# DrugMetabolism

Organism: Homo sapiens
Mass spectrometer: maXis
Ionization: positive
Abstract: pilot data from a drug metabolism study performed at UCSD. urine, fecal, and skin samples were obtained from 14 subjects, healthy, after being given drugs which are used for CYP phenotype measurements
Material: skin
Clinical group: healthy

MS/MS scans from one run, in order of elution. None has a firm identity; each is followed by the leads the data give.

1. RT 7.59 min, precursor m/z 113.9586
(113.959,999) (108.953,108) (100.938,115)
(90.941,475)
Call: Reads as inorganic or metal-containing ion. This scan alone may not settle the call. (p = 0.60)

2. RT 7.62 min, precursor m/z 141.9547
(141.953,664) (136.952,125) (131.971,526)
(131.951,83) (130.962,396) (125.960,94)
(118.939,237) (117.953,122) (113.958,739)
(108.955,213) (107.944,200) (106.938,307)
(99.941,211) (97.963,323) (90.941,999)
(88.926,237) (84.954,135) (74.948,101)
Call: Reads as inorganic or metal-containing ion. (p = 0.80)

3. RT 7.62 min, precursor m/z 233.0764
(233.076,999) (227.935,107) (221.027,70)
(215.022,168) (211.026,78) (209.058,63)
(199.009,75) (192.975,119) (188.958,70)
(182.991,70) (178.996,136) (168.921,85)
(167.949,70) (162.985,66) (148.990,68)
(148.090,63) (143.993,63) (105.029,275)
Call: Tentative composition C11H14NaO4+. This spectrum alone may not be enough to confirm it.
